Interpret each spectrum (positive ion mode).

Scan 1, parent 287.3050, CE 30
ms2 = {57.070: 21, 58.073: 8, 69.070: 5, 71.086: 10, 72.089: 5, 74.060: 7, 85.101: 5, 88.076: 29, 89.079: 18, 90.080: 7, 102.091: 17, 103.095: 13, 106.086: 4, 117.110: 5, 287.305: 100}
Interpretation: Fragments with one fitting formula: 102.091 C5H12NO+, 88.076 C4H10NO+, 85.101 C6H13+, 74.060 C3H8NO+, 71.086 C5H11+, 69.070 C5H9+, 57.070 C4H9+. No confident formula. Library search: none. Observed at 6.5 min.

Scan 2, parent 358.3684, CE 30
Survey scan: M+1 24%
ms2 = {57.070: (17, "C4H9+"), 58.073: 5, 70.065: 19, 71.069: 3, 71.085: (7, "C5H11+"), 85.101: 2, 88.076: 45, 89.079: 9, 102.092: 8, 103.094: 5, 106.086: 57, 107.090: 11, 108.092: 3, 170.803: 2, 276.072: 2, 315.346: 7, 329.861: 3, 341.361: 100, 342.364: 21}
Interpretation: The ion is C22H48NO2+. Observed at 6.2 min.

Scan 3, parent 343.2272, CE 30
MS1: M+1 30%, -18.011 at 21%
ms2 = {57.070: (33, "C4H9+"), 71.086: (25, "C5H11+"), 93.070: (32, "C7H9+"), 95.049: (40, "C6H7O+"), 95.086: (38, "C7H11+"), 105.070: (31, "C8H9+"), 119.086: (31, "C9H11+"), 135.079: 22, 145.101: (100, "C11H13+ (loss of C11H18O3)"), 151.076: (52, "C9H11O2+ (loss of C13H20O)"), 163.112: (52, "C11H15O+ (loss of C11H16O2)"), 165.091: (33, "C10H13O2+ (loss of C12H18O)"), 283.264: 98, 284.267: 28, 301.103: 20}
Interpretation: Ion formula probably C22H31O3+. Observed at 6.2 min.

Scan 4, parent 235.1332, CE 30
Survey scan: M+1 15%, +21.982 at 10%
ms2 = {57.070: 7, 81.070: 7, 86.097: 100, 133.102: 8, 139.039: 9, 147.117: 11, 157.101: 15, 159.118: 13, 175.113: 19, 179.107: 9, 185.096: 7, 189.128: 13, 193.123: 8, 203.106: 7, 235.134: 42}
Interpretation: Losses from the precursor: CH2O2 to 189.128, C2H4O2 to 175.113. Fragments with one fitting formula: 157.101 C12H13+, 147.117 C11H15+, 139.039 C7H7O3+, 133.102 C10H13+, 86.097 C5H12N+, 81.070 C6H9+, 57.070 C4H9+. No confident formula. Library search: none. Observed at 6.1 min.

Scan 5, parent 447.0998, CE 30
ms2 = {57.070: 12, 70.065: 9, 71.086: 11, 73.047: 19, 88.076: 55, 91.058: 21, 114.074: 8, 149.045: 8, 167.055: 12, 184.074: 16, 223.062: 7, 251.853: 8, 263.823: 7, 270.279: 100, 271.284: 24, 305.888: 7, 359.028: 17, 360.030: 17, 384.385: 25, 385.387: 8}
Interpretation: Ion formula probably C21H21Cl2N4O3+. This ion alone may not settle the call. The spectrum may be mixed. Observed at 6.2 min.

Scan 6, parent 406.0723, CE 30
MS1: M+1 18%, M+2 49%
ms2 = {184.073: 2, 251.003: (100, "C13H9Cl2O+ (loss of C6H9N3O2)"), 252.007: 9, 291.035: 4, 323.139: 3, 336.148: 4, 337.041: (8, "C17H15Cl2O3+ from *CC1(c2ccc(Oc3ccc(Cl)cc3)cc2Cl)OCC(C)O1"), 338.164: 11, 360.325: 3, 362.163: 16, 363.167: 5, 406.074: (3, "C19H18Cl2N3O3+ (precursor)")}
Interpretation: [M+H]+ of C19H17Cl2N3O3, probably Difenoconazole, CC1COC(Cn2cncn2)(c2ccc(Oc3ccc(Cl)cc3)cc2Cl)O1. Class: Benzene and substituted derivatives. Observed at 6.3 min.
Chance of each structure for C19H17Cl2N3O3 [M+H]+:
- Difenoconazole, CC1COC(Cn2cncn2)(c2ccc(Oc3ccc(Cl)cc3)cc2Cl)O1, p=0.83
- CC1COC(Cn2cncn2)(c2ccccc2-c2ccc(O)c(Cl)c2Cl)O1, p=0.04
- other, p=0.13

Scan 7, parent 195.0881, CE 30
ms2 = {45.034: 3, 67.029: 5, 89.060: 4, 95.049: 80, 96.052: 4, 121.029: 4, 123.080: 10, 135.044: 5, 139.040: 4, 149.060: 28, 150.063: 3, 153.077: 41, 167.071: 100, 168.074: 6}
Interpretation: Ion formula probably C8H11N4O2+. The spectrum may be mixed. Observed at 6.2 min.

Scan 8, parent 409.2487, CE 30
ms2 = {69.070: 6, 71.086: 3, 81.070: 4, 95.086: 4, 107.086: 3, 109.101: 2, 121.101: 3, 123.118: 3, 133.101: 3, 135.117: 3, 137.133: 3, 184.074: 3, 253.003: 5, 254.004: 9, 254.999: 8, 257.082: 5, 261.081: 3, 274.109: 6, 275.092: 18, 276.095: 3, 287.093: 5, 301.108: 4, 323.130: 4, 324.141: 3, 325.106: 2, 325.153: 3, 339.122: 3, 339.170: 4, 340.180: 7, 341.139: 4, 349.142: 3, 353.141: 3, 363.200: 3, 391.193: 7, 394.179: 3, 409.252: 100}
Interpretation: Fragments with one fitting formula: 135.117 C10H15+, 133.101 C10H13+, 121.101 C9H13+, 109.101 C8H13+, 107.086 C8H11+, 95.086 C7H11+, 81.070 C6H9+, 71.086 C5H11+, 69.070 C5H9+. No confident formula. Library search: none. The spectrum may be mixed. Observed at 6.3 min.

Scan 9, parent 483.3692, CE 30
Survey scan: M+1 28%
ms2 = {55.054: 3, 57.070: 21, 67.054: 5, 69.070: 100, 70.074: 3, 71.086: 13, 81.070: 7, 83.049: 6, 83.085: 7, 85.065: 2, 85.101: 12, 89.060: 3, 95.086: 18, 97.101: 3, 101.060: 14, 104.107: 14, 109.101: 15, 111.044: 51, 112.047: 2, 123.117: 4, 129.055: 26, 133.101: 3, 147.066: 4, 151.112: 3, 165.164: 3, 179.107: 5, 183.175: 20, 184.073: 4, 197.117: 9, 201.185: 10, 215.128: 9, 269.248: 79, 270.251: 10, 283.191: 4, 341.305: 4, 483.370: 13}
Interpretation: Fragments with one fitting formula: 129.055 C6H9O3+, 111.044 C6H7O2+, 109.101 C8H13+, 104.107 C5H14NO+, 101.060 C5H9O2+, 95.086 C7H11+, 85.101 C6H13+, 83.085 C6H11+, 83.049 C5H7O+, 81.070 C6H9+, 71.086 C5H11+, 69.070 C5H9+, 67.054 C5H7+, 57.070 C4H9+. No confident formula. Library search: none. Observed at 6.5 min.

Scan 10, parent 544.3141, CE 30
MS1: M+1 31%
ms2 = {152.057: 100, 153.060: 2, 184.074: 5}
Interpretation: No confident formula. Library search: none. Observed at 6.3 min.

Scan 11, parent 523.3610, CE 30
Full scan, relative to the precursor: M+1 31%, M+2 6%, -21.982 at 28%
ms2 = {255.121: (1, "C11H20NaO5+"), 269.248: (1, "C17H33O2+"), 437.287: (1, "C23H42NaO6+ (loss of C5H10O)"), 523.361: (100, "C28H52NaO7+ (precursor)")}
Interpretation: Ion formula probably C28H52NaO7+. Observed at 6.5 min.

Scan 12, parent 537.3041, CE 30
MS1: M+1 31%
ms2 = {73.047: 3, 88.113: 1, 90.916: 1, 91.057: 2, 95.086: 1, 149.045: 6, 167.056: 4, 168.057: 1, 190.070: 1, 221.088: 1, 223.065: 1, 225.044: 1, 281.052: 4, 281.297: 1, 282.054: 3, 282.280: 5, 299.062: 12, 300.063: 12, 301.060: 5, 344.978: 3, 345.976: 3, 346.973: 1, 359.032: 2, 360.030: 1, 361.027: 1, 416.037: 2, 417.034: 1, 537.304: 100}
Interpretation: Fragments with one fitting formula: 95.086 C7H11+, 88.113 C5H14N+. No confident formula. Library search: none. Observed at 6.2 min.

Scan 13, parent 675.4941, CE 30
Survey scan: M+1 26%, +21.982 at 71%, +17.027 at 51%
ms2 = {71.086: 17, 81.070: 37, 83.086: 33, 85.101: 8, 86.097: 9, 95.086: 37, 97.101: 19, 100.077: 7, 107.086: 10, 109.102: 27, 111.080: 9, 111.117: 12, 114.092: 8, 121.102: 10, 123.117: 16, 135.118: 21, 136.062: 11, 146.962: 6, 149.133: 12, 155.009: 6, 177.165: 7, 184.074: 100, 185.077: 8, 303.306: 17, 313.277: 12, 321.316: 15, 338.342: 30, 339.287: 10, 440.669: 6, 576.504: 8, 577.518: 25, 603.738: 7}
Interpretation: Losses from the precursor: H3PO4 to 577.518. Fragments with one fitting formula: 149.133 C11H17+, 123.117 C9H15+, 121.102 C9H13+, 114.092 C6H12NO+, 111.117 C8H15+, 111.080 C7H11O+, 109.102 C8H13+, 107.086 C8H11+, 97.101 C7H13+, 95.086 C7H11+, 86.097 C5H12N+, 85.101 C6H13+, 83.086 C6H11+, 81.070 C6H9+, 71.086 C5H11+. No confident formula. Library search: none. Observed at 6.4 min.

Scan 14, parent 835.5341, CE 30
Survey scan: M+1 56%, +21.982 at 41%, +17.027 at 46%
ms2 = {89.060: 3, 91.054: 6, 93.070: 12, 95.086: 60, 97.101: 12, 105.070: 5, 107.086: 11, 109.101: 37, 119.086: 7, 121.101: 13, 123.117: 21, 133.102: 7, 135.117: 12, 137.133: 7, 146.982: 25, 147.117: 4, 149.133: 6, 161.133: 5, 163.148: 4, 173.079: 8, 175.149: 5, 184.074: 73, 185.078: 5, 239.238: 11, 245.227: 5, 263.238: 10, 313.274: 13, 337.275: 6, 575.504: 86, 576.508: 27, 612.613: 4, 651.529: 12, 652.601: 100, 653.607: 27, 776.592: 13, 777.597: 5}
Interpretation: Fragments with one fitting formula: 161.133 C12H17+, 137.133 C10H17+, 135.117 C10H15+, 133.102 C10H13+, 123.117 C9H15+, 121.101 C9H13+, 119.086 C9H11+, 109.101 C8H13+, 107.086 C8H11+, 97.101 C7H13+, 95.086 C7H11+, 93.070 C7H9+, 91.054 C7H7+. No confident formula. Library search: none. Observed at 6.1 min.

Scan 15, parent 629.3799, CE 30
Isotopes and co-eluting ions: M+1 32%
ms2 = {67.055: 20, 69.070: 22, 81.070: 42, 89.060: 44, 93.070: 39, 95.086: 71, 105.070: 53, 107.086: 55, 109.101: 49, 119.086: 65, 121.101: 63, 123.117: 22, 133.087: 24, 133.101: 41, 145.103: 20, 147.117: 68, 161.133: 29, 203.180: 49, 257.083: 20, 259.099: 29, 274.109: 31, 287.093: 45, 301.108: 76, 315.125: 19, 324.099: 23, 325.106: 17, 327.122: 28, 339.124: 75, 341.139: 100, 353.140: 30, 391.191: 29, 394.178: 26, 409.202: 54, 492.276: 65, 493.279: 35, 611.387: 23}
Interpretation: Fragments with one fitting formula: 161.133 C12H17+, 147.117 C11H15+, 133.101 C10H13+, 123.117 C9H15+, 121.101 C9H13+, 119.086 C9H11+, 109.101 C8H13+, 107.086 C8H11+, 105.070 C8H9+, 95.086 C7H11+, 93.070 C7H9+, 89.060 C4H9O2+, 81.070 C6H9+, 69.070 C5H9+, 67.055 C5H7+. No confident formula. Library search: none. Observed at 6.5 min.

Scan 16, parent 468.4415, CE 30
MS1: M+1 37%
ms2 = {57.070: (5, "C4H9+"), 62.060: (25, "C2H8NO+"), 81.070: 3, 83.086: 2, 84.081: 3, 85.065: (9, "C5H9O+"), 102.091: (12, "C5H12NO+"), 123.117: (6, "C9H15+"), 184.171: 2, 311.295: (42, "C20H39O2+ (loss of C9H19NO)"), 312.298: 18, 328.321: (14, "C20H42NO2+ (loss of C9H16O)"), 329.325: 8, 368.353: (100, "C23H46NO2+ (loss of C6H12O)"), 369.356: 58, 370.360: 6, 468.441: (26, "C29H58NO3+ (precursor)")}
Interpretation: Tentatively CCCCCCCCCCCCCCCCCC(=O)OCCN1C(C)(C)CC(O)CC1(C)C or a related isomer (C29H57NO3, [M+H]+). Class: Fatty Acyls. Observed at 6.5 min.
Chance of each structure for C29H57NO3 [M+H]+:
- CCCCCCCCCCCCCCCCCC(=O)OCCN1C(C)(C)CC(O)CC1(C)C, p=0.61
- other, p=0.39

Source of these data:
Acquired on: Thermo Orbitrap Exploris 120
Strain: isolate CR2
Group: thermophile
Treatment: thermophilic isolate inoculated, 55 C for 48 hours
Material: sterilized milk culture
Method: positive ion mode
Sample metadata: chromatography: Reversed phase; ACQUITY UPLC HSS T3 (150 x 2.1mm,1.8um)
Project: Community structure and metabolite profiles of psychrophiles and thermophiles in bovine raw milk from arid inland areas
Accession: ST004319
